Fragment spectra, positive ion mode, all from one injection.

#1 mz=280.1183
280.119  100 = precursor, 262.147  3, 262.105  10, 262.071  4, 248.113  8, 230.102  3 = C10H16NO5+ (C4H2 lost), 194.103  3, 126.055  3 = C6H8NO2+, 118.050  4 = C4H8NO3+, 98.060  3 = C5H8NO+
ID: Best ion formula, uncertain: C14H18NO5+. RT = 1.0 min

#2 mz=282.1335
282.135  100 = precursor, 264.122  8, 264.083  8, 236.128  24 = C13H18NO3+ (CH2O2 lost), 224.093  8, 218.119  5, 194.118  7 = C11H16NO2+ (C3H4O3 lost), 178.087  9 = C10H12NO2+, 151.076  5 = C9H11O2+, 149.096  8 = C10H13O+
ID: Ion C14H20NO5+, likely [M+H]+ of C14H19NO5; structure open. RT = 1.4 min.
Structure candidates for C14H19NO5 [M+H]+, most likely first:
CC(=O)C=CC=C(C)C1CNC(C(=O)O)C1CC(=O)O (in silico) 22%
not listed 78%

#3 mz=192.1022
192.102  100 = precursor, 174.092  5 = C11H12NO+ (H2O lost), 160.097  17, 146.097  4 = C10H12N+ (CH2O2 lost), 142.087  4 = C7H12NO2+ (C4H2 lost), 133.065  15 = C9H9O+ (C2H5NO lost), 118.086  7, 102.055  4 = C4H8NO2+ (C7H6 lost), 98.060  7 = C5H8NO+ (C6H6O lost), 86.060  4 = C4H8NO+
ID: Best ion formula, uncertain: C11H14NO2+. RT = 0.7 min

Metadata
Source given for the study: environmental samples
MS platform: Q-Exactive
Preparation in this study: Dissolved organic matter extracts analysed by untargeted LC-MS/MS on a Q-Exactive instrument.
Method: Q-Exactive LC-MS/MS
Material: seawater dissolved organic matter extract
Study: DOM Scripps Pier - 02162016
